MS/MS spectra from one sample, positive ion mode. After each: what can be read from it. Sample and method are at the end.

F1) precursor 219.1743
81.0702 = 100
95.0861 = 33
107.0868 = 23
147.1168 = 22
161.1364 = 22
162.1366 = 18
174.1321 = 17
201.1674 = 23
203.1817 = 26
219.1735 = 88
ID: Composition C15H23O+; not identified further. RT 308 s.

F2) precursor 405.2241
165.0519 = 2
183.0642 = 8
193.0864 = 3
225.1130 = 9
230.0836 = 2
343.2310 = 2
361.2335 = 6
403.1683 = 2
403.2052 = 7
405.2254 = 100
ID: Best ion formula, uncertain: C21H34NaO6+. This scan alone may not settle the call. RT 308 s.

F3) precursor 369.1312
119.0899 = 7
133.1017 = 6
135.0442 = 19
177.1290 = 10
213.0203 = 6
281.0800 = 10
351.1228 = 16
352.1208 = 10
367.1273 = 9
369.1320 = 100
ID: Best ion formula, uncertain: C19H22NaO6+. RT 312 s.

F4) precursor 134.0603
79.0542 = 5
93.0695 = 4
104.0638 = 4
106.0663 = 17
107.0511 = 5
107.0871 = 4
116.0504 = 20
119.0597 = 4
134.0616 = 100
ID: Ion C8H8NO+, likely [M+H]+ of C8H7NO; structure open. RT 313 s.

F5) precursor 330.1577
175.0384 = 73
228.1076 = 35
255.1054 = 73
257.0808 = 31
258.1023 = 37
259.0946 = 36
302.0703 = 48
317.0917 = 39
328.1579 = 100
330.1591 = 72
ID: Composition C19H21N3NaO+; not identified further. Another ion of the same compound would help confirm this. Some main peaks are unassigned, so the spectrum may be mixed. RT 313 s.

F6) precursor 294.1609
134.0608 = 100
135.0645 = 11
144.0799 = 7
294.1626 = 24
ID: Ion C18H20N3O+, likely [M+H]+ of C18H19N3O; structure open. This scan alone may not settle the call. Estimated probability 0.85. RT 313 s.
Peak formulas, by exact mass: 294.1626: C18H20N3O+ (precursor); 134.0608: C8H8NO+ (C10H12N2 lost)
Structure candidates for C18H19N3O [M+H]+, most likely first: N-[2-(1H-indol-3-yl)ethyl]-2-(methylamino)benzamide, CNc1ccccc1C(=O)NCCc1c[nH]c2ccccc12: 0.25; 2-(2-aminophenyl)-N-[2-(1H-indol-3-yl)ethyl]acetamide, Nc1ccccc1CC(=O)NCCc1c[nH]c2ccccc12 (in silico): 0.03; none of these: 0.72

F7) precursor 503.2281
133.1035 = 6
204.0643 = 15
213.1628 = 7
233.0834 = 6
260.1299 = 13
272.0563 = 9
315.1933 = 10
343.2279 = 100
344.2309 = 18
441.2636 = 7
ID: Best ion formula, uncertain: C27H35O9+. This scan alone may not settle the call. Estimated probability 0.89. RT 314 s.
Peak formulas, by exact mass: 343.2279: C22H31O3+ (C5H4O6 lost)
Structure candidates for C27H34O9 [M+H]+, most likely first: Cyclocalamin, COC(=O)CC1OC(C)(C)C2C(=O)C(O)C3(C)C(CCC4(C)C(c5ccoc5)OC(=O)C5OC543)C12C: 0.05; Isocyclocalamin, COC(=O)CC1OC(C)(C)C2C(O)C(=O)C3(C)C(CCC4(C)C(c5ccoc5)OC(=O)C5OC543)C12C: 0.05; COC(=O)CC1OC(C)(C)C2CC(=O)C3(C)C(C(O)CC4(C)C(c5ccoc5)OC(=O)C5OC543)C12C: 0.03; none of these: 0.87

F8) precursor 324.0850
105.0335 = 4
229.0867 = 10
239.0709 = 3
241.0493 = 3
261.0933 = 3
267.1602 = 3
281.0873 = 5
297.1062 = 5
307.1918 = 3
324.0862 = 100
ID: Best ion formula, uncertain: C16H15NNaO5+. Another ion of the same compound would help confirm this. RT 315 s.

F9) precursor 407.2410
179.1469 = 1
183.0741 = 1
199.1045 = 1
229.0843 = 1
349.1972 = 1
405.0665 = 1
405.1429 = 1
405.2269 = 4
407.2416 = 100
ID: Best ion formula, uncertain: C21H36NaO6+. RT 315 s.

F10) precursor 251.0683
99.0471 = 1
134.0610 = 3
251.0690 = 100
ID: Best ion formula, uncertain: C14H12NaO3+. Another ion of the same compound would help confirm this. RT 320 s.

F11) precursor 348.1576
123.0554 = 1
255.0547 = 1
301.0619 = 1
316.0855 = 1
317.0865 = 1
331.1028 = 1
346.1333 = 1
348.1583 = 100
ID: Composition C20H23NNaO3+; not identified further. Another ion of the same compound would help confirm this. RT 320 s.

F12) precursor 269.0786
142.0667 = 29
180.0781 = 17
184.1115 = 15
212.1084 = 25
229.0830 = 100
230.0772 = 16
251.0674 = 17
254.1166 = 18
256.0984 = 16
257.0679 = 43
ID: Best ion formula, uncertain: C14H14NaO4+. Some main peaks are unassigned, so the spectrum may be mixed. RT 326 s.

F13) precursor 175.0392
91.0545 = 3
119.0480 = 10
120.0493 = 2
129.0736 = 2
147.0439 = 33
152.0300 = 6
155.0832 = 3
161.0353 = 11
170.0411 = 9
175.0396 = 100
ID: Best ion formula, uncertain: C10H7O3+. This scan alone may not settle the call. RT 328 s.

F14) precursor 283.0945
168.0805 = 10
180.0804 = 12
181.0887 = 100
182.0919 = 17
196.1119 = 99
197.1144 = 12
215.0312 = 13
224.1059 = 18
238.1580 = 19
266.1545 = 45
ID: Composition C15H16NaO4+; not identified further. This scan alone may not settle the call. Some main peaks are unassigned, so the spectrum may be mixed. RT 329 s.

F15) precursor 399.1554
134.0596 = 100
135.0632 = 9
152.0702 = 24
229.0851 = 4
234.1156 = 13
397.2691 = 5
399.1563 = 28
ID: Best ion formula, uncertain: C21H23N2O6+. Estimated probability 0.70. RT 331 s.
Peak formulas, by exact mass: 399.1563: C21H23N2O6+ (precursor); 234.1156: C16H14N2+•; 152.0702: C8H10NO2+; 134.0596: C8H8NO+

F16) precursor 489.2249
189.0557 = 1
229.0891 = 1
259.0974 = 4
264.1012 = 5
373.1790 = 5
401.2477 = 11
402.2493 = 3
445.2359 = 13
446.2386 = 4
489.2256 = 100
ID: Ion C28H34NaO6+, likely [M+Na]+ of C28H34O6; structure open. Estimated probability 0.86. RT 335 s.
Peak formulas, by exact mass: 489.2256: C28H34NaO6+ (precursor); 445.2359: C27H34NaO4+ (CO2 lost); 259.0974: C15H15O4+; 189.0557: C11H9O3+

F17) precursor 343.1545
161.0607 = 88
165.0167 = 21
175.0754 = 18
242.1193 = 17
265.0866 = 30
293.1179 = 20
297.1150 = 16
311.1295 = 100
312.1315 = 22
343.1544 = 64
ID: Composition C20H23O5+; not identified further. This scan alone may not settle the call. RT 340 s.

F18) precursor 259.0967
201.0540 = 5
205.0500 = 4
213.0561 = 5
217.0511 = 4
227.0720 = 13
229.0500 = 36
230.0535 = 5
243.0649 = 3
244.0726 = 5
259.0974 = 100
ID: Composition C15H15O4+; not identified further. This scan alone may not settle the call. Estimated probability 0.98. RT 340 s.
Peak formulas, by exact mass: 259.0974: C15H15O4+ (precursor); 244.0726: C14H12O4+•; 243.0649: C14H11O4+ (CH4 lost); 229.0500: C13H9O4+ (C2H6 lost); 205.0500: C11H9O4+ (C4H6 lost); 201.0540: C12H9O3+ (C3H6O lost)

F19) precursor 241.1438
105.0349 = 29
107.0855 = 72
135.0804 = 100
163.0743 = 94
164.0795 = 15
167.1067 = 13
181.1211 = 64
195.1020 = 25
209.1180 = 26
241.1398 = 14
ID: Best ion formula, uncertain: C13H21O4+. This scan alone may not settle the call. Estimated probability 0.78. RT 341 s.
Peak formulas, by exact mass: 209.1180: C12H17O3+ (CH4O lost); 195.1020: C11H15O3+ (C2H6O lost); 167.1067: C10H15O2+ (C3H6O2 lost); 135.0804: C9H11O+ (C4H10O3 lost); 107.0855: C8H11+ (C5H10O4 lost)

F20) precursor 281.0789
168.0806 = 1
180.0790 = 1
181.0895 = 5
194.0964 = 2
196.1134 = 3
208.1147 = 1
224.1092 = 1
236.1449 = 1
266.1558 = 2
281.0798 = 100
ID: Best ion formula, uncertain: C15H14NaO4+. This scan alone may not settle the call. RT 343 s.

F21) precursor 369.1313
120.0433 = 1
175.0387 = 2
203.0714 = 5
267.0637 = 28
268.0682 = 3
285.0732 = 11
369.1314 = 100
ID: [M+Na]+ of C19H22O6; a weak lead is CC(C)CC(=O)OC1c2c(ccc3ccc(=O)oc23)OC(C)(C)C1O or something close to it. Likely class: Coumarins and derivatives. Estimated probability 0.51. RT 348 s.
Peak formulas, by exact mass: 369.1314: C19H22NaO6+ (precursor); 285.0732: C14H14NaO5+ (C5H8O lost); 267.0637: C14H12NaO4+ (C5H10O2 lost); 203.0714: C12H11O3+ (C7H11NaO3 lost); 175.0387: C10H7O3+ (C9H15NaO3 lost)
Structure candidates for C19H22O6 [M+Na]+, most likely first: CCC(C)C(=O)OC1c2c(ccc3ccc(=O)oc23)OC(C)(C)C1O: 0.08; CC(C)CC(=O)OC1c2c(ccc3ccc(=O)oc23)OC(C)(C)C1O: 0.04; CCC(C)C(=O)OC1C(O)c2c(ccc3ccc(=O)oc23)OC1(C)C: 0.04; none of these: 0.84

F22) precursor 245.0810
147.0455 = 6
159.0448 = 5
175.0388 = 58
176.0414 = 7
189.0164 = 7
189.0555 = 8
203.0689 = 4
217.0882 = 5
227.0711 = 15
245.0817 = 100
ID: Composition C14H13O4+; not identified further. This scan alone may not settle the call. Estimated probability 0.94. RT 354 s.
Peak formulas, by exact mass: 245.0817: C14H13O4+ (precursor); 227.0711: C14H11O3+ (H2O lost); 189.0555: C11H9O3+ (C3H4O lost); 175.0388: C10H7O3+ (C4H6O lost); 159.0448: C10H7O2+ (C4H6O2 lost)
Structure candidates for C14H12O4 [M+H]+, most likely first: 7-methoxy-8-[(E)-3-oxobut-1-enyl]chromen-2-one, COc1ccc2ccc(=O)oc2c1C=CC(C)=O: 0.11; 8-acetyl-7-hydroxy-6-prop-2-enylchromen-2-one, C=CCc1cc2ccc(=O)oc2c(C(C)=O)c1O: 0.03; 3'-Hydroxyxanthyletin, CC1(C)Oc2cc3oc(=O)ccc3cc2C=C1O: 0.03; none of these: 0.83

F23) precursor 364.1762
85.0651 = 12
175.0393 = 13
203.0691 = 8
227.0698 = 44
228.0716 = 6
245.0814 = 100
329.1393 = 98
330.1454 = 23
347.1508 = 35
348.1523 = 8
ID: [M+NH4]+ of C19H22O6; a weak lead is CC(C)CC(=O)OC1C(O)c2c(ccc3ccc(=O)oc23)OC1(C)C or something close to it. Likely class: Coumarins and derivatives. Estimated probability 0.51. RT 354 s.
Peak formulas, by exact mass: 329.1393: C19H21O5+ (H2O + NH3 lost); 245.0814: C14H13O4+ (C5H13NO2 lost); 175.0393: C10H7O3+ (C9H19NO3 lost); 85.0651: C5H9O+
Structure candidates for C19H22O6 [M+NH4]+, most likely first: CC(C)CC(=O)OC1C(O)c2c(ccc3ccc(=O)oc23)OC1(C)C: 0.34; CC(C)CC(=O)OC1c2c(ccc3ccc(=O)oc23)OC(C)(C)C1O: 0.08; CCC(C)C(=O)OC1C(O)c2c(ccc3ccc(=O)oc23)OC1(C)C: 0.06; CCC(C)C(=O)OC1c2c(ccc3ccc(=O)oc23)OC(C)(C)C1O: 0.03; none of these: 0.49

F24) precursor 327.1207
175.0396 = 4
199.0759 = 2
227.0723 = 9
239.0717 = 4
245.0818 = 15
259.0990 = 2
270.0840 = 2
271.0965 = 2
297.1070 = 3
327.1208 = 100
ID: Likely metal adduct ion. Estimated probability 0.60. RT 355 s.

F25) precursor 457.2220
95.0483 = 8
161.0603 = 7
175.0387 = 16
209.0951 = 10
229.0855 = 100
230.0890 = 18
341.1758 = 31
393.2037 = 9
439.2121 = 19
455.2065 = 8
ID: Best ion formula, uncertain: C26H33O7+. Estimated probability 0.83. RT 356 s.
Peak formulas, by exact mass: 439.2121: C26H31O6+ (H2O lost); 341.1758: C21H25O4+ (C5H8O3 lost); 229.0855: C14H13O3+; 175.0387: C10H7O3+; 161.0603: C10H9O2+; 95.0483: C6H7O+

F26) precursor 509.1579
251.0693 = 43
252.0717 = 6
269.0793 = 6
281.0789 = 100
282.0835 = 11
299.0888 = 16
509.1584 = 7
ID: Ion C29H26NaO7+, likely [M+Na]+ of C29H26O7; structure open. This scan alone may not settle the call. Estimated probability 0.86. RT 356 s.
Peak formulas, by exact mass: 509.1584: C29H26NaO7+ (precursor); 299.0888: C15H16NaO5+; 281.0789: C15H14NaO4+; 269.0793: C14H14NaO4+

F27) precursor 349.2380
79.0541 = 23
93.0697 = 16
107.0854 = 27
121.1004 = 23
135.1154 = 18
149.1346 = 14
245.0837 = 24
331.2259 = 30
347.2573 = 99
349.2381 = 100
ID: Composition C21H33O4+; not identified further. This scan alone may not settle the call. RT 357 s.

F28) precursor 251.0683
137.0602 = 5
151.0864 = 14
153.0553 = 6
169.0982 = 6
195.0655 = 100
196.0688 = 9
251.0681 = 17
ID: Composition C14H12NaO3+; not identified further. Another ion of the same compound would help confirm this. Some main peaks are unassigned, so the spectrum may be mixed. RT 358 s.

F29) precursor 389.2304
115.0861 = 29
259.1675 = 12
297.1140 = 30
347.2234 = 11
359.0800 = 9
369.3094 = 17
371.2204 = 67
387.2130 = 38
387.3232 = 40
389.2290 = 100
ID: Best ion formula, uncertain: C21H34NaO5+. RT 358 s.

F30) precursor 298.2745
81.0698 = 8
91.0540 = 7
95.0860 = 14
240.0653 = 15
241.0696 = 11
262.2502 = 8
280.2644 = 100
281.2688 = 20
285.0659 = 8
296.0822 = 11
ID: Ion C18H36NO2+, likely [M+H]+ of C18H35NO2; structure open. Estimated probability 0.80. RT 365 s.
Peak formulas, by exact mass: 280.2644: C18H34NO+ (H2O lost); 95.0860: C7H11+; 91.0540: C7H7+; 81.0698: C6H9+

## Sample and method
Source: Citrus sinensis
Acquired on: maXis 4G
Preparation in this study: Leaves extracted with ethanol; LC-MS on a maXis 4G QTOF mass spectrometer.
Material: leaf
Method: maXis 4G LC-MS
Extract: ethanol
Data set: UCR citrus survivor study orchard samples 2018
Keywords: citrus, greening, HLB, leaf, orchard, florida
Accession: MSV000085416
